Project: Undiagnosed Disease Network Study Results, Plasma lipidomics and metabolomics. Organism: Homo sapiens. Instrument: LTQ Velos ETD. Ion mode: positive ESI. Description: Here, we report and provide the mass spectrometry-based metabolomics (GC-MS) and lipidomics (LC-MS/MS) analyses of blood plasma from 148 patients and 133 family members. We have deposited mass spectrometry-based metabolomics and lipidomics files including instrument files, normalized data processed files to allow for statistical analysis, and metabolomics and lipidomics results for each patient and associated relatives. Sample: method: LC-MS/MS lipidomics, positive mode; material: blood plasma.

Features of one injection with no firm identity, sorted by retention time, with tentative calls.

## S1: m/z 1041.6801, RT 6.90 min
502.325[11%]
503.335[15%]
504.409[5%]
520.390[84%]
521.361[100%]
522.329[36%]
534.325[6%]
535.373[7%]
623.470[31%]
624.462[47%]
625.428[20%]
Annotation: Best ion formula, uncertain: C52H101N2O14P2+. The selected precursor is its M+2 isotope peak.

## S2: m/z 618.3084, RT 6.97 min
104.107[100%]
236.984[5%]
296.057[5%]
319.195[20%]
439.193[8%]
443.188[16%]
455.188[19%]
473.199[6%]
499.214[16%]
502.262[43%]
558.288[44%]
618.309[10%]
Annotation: Precursor loses C2H4O2 to 558.288. Small ions: 104.107 C5H14NO+. Possible markers: 104.107 (choline). Ranked ion formulas (unconfirmed): C33H48NO8S+, score 0.28. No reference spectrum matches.

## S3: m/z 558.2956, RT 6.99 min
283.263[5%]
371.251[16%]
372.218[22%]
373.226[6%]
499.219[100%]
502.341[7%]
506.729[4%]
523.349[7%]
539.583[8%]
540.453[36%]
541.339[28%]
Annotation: The ion is C26H50KNO7P+. Another ion of the same compound would help confirm this.

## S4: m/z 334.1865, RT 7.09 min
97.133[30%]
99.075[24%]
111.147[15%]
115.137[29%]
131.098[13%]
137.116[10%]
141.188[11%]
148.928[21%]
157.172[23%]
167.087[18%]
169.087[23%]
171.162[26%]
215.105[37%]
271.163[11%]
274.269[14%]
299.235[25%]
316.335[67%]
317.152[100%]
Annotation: The ion is C15H28NO7+. A better scan would help confirm this.

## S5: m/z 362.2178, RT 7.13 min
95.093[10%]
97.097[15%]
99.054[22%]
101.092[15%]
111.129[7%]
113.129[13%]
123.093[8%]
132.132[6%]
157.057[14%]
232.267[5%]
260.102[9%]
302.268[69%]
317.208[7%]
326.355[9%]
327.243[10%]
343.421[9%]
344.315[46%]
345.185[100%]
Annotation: The ion is C17H32NO7+. A better scan would help confirm this. Some main peaks are unassigned, so the spectrum may be mixed.

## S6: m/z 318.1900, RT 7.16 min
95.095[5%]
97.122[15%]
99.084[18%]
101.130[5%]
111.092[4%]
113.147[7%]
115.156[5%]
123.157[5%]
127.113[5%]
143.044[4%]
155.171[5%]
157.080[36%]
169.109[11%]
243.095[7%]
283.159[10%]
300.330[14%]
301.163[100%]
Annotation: Best ion formula, uncertain: C15H28NO6+. A better scan would help confirm this.

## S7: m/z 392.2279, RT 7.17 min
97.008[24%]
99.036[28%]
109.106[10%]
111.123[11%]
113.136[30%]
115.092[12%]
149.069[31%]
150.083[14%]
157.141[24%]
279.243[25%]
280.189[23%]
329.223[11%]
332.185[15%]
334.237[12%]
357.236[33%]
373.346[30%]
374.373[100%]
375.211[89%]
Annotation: Best ion formula, uncertain: C18H34NO8+. A better scan would help confirm this.

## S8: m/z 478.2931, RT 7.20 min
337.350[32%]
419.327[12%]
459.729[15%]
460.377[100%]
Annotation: The ion is C23H45NO7P+. A better scan would help confirm this. Some main peaks are unassigned, so the spectrum may be mixed.

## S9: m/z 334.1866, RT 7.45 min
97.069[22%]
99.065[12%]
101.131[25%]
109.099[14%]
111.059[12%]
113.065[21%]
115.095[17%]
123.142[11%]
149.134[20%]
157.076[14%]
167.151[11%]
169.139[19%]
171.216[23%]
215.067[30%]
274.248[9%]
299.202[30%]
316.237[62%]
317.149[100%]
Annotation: The ion is C15H28NO7+. A better scan would help confirm this.

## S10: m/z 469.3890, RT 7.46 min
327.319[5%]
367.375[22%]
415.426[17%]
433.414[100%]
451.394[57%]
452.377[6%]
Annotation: Best ion formula, uncertain: C28H53O5+. A better scan would help confirm this. Some main peaks are unassigned, so the spectrum may be mixed.

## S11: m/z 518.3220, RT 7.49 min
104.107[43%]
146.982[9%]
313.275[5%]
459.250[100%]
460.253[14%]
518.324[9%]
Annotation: Probably LPC 16:0, C24H50NO7P, as [M+Na]+. (p = 0.72).
Peak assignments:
- 518.324: precursor
- 459.250: C21H41NaO7P+ loss of C3H9N
- 313.275: C19H37O3+
- 146.982: C2H5NaO4P+
- 104.107: C5H14NO+

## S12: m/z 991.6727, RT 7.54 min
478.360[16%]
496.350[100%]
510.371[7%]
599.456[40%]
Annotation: The ion is C48H101N2O14P2+. A better scan would help confirm this. (p = 0.96)

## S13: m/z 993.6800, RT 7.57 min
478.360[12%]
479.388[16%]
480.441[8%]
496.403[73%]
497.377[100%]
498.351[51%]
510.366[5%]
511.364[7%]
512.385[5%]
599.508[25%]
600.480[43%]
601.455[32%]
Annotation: Best ion formula, uncertain: C48H101N2O14P2+. The selected precursor is its M+2 isotope peak. (p = 0.85)

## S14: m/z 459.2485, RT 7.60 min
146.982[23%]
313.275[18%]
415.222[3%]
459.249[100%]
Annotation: [M+Na]+ of C21H41O7P; a weak lead is C=COP(=O)(O)OCC(O)COC(=O)CCCCCCCCCCCCCCC or something close to it. (p = 0.51).
Peak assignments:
- 459.249: precursor
- 415.222: C19H37NaO6P+ loss of C2H4O
- 313.275: C19H37O3+ loss of C2H4NaO4P
- 146.982: C2H5NaO4P+
Chance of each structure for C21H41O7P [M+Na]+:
- C=COP(=O)(O)OCC(O)COC(=O)CCCCCCCCCCCCCCC: 25%
- CCCCCCCCCCCCCCCC(=O)OCC(O)COP1(=O)OCCO1 (in silico): 10%
- other: 65%

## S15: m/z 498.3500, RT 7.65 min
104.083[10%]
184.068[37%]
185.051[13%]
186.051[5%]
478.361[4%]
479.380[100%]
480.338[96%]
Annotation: Precursor loses H2O to 480.338. Small ions: 104.083 C3H10N3O+. No confident formula. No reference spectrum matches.

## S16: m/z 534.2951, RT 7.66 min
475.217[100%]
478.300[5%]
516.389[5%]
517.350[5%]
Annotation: The ion is C24H50KNO7P+. A better scan would help confirm this. Some main peaks are unassigned, so the spectrum may be mixed.

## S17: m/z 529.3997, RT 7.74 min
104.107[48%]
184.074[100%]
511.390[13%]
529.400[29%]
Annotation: Precursor loses H2O to 511.390. Small ions: 104.107 C5H14NO+. Possible markers: 104.107 (choline). Ranked ion formulas (unconfirmed): C25H58N2O7P+, score 0.19. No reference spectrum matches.

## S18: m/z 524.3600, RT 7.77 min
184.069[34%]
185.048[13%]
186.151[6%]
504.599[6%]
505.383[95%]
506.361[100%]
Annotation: Best ion formula, uncertain: C26H53NO7P+. The selected precursor is its M+2 isotope peak.

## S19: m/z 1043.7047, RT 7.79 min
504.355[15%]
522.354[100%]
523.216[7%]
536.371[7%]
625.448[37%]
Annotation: The ion is C52H105N2O14P2+. A better scan would help confirm this. Some main peaks are unassigned, so the spectrum may be mixed.

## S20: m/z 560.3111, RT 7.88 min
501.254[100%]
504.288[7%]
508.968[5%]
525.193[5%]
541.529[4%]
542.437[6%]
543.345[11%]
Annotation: The ion is C26H52KNO7P+. A better scan would help confirm this. Some main peaks are unassigned, so the spectrum may be mixed.

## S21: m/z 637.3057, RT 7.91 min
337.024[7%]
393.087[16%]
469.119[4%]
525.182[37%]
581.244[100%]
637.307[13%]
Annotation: Best ion formula, uncertain: C33H51O8P2+. Another ion of the same compound would help confirm this. (p = 0.69).
Peak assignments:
- 637.307: precursor
- 581.244: C29H43O8P2+ loss of C4H8
- 525.182: C25H35O8P2+ loss of C8H16
- 469.119: C21H27O8P2+ loss of C12H24
- 393.087: C15H23O8P2+
- 337.024: C11H15O8P2+

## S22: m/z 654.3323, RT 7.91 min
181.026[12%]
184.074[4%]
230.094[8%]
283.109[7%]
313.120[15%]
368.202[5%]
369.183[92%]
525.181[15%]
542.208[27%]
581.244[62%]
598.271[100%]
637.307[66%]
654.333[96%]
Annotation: Best ion formula, uncertain: C33H54NO8P2+. A better scan would help confirm this. (p = 0.76).
Peak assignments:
- 654.333: precursor
- 637.307: C33H51O8P2+ loss of NH3
- 598.271: C29H46NO8P2+ loss of C4H8
- 581.244: C29H43O8P2+ loss of C4H11N
- 542.208: C25H38NO8P2+ loss of C8H16
- 525.181: C25H35O8P2+ loss of C8H19N
- 369.183: C19H30O5P+
- 313.120: C15H22O5P+
- 283.109: C14H20O4P+
- 230.094: C10H17NO3P+
- 184.074: C5H15NO4P+
- 181.026: C5H10O5P+

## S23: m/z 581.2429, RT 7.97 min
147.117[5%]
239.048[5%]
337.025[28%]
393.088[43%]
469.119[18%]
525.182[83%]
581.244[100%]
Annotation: Precursor loses C4H8 to 525.182. Small ions: 147.117 C11H15+. No confident formula. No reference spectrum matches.

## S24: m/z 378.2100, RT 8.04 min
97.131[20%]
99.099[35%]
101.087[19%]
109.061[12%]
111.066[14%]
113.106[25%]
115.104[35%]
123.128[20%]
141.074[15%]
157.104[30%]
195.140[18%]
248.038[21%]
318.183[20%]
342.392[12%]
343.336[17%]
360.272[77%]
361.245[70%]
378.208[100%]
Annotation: Small ions: 111.066 C4H7N4+. No confident formula. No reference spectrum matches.

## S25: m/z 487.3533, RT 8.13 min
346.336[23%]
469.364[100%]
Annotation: Best ion formula, uncertain: C29H47N2O4+. A better scan would help confirm this. Some main peaks are unassigned, so the spectrum may be mixed.
